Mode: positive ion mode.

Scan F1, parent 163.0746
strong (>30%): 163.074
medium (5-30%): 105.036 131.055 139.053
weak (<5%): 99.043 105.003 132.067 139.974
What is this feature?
Ion formula probably C10H11O2+. A better scan would help confirm this. Observed at 0.9 min.

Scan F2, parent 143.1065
strong (>30%): 107.084 125.096 [C8H13O+ (loss of H2O)] 143.107 [C8H15O2+ (precursor)]
medium (5-30%): 83.068 83.084 85.064 [C5H9O+ (loss of C3H6O)] 97.101 [C7H13+ (loss of CH2O2)]
weak (<5%): 84.959 113.960 115.946 115.961 117.982 122.020 125.029
Which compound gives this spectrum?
C8H15O2+; most likely C8H14O2 as [M+H]+. No structure assigned. A better scan would help confirm this. Observed at 0.9 min.

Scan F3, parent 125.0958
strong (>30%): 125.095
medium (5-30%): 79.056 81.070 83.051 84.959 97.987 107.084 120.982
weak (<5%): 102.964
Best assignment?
C8H13O+; most likely C8H12O as [M+H]+. No structure assigned. Observed at 0.9 min.

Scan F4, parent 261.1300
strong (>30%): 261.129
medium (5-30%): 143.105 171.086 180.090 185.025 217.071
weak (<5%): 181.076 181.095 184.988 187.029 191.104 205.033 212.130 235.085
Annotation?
Ion formula probably C10H22NaO6+. This ion alone may not settle the call. Observed at 0.9 min.

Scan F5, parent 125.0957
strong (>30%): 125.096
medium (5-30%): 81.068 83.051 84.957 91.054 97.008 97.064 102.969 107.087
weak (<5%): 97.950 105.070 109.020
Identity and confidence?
C8H13O+; most likely C8H12O as [M+H]+. No structure assigned. Observed at 1.0 min.

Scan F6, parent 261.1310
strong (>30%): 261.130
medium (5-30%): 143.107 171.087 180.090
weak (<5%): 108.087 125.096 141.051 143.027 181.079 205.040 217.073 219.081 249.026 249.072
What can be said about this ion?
Ion formula probably C10H22NaO6+. This ion alone may not settle the call. Observed at 1.0 min.

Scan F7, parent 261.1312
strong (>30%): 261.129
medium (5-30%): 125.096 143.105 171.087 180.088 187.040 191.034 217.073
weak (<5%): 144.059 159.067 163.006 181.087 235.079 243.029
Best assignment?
Ion formula probably C10H22NaO6+. This ion alone may not settle the call. Observed at 1.0 min.

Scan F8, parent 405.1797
strong (>30%): 199.066 217.076 [C15H9N2+ (loss of C9H16O4)] 245.070 [C16H9N2O+ (loss of C8H16O3)] 263.081 [C16H11N2O2+ (loss of C8H14O2)]
medium (5-30%): 149.059 [C9H9O2+] 218.076 227.050 235.093 245.005 315.096 341.170 359.177 [C23H23N2O2+ (loss of CH2O2)] 360.168 380.848
Annotation?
Ion formula probably C24H25N2O4+. A better scan would help confirm this. Observed at 1.0 min.

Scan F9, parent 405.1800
strong (>30%): 217.074 [C12H11NO3+•] 245.070 [C16H9N2O+ (loss of C8H16O3)] 263.081 [C16H11N2O2+ (loss of C8H14O2)] 359.171
medium (5-30%): 105.036 163.075 [C10H11O2+] 169.985 199.063 [C12H9NO2+•] 227.058 [C13H9NO3+•] 233.071 [C15H9N2O+ (loss of C9H16O3)] 235.070 [C11H11N2O4+ (loss of C13H14)] 244.103 247.031 341.175
What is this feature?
Ion formula probably C24H25N2O4+. A better scan would help confirm this. Observed at 1.0 min.

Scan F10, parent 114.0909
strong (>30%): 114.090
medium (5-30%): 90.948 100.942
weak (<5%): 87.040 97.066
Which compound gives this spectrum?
Composition C6H12NO+; not identified further. A better scan would help confirm this. Observed at 1.0 min.

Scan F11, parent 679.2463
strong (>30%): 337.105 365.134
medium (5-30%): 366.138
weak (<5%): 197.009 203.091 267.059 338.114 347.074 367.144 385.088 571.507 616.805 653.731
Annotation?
Ion formula probably C35H35N8O5S+. A better scan would help confirm this. Observed at 1.2 min.
Candidates for C35H34N8O5S [M+H]+, with the chance of each: [C-]#[N+]C(=Cc1cc2c(s1)-c1ccc(N(C)CCOC(=O)NCc3ccc(COc4nc(N)nc5nc[nH]c45)cc3)cc1C2(C)C)C(=O)OC: 0.10; COC(=O)C(C#N)=Cc1cc2c(s1)-c1ccc(N(C)CCOC(=O)NCc3ccc(COc4nc(N)nc5nc[nH]c45)cc3)cc1C2(C)C: 0.04; not listed: 0.86

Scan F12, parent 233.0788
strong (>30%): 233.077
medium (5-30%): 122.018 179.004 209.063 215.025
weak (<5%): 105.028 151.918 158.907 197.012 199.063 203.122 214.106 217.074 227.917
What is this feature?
Ion formula probably C11H14NaO4+. A better scan would help confirm this. Observed at 1.3 min.

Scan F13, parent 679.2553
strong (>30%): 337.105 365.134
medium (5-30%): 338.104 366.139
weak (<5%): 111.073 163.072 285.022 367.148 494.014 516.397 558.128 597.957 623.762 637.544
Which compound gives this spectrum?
Ranked ion formulas (unconfirmed): C31H44NaO15+ 0.09. Observed at 1.3 min.

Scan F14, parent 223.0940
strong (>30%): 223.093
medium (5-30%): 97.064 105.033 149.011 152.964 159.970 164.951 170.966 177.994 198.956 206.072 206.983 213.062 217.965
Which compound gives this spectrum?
Ion formula probably C10H16NaO4+. A better scan would help confirm this. Observed at 1.5 min.

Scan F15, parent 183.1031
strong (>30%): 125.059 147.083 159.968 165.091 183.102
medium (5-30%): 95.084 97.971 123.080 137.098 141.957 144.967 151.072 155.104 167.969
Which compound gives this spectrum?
Precursor loses H2O to 165.091, 2 H2O to 147.083, CH2O2 to 137.098. By mass alone: 165.091 C10H13O2+. Observed at 1.5 min.

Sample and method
Source: Homo sapiens
Acquired on: maXis
Run details: material: feces
Study: Danone fermentation study
Keywords: fecal, fermentation, fermented foods
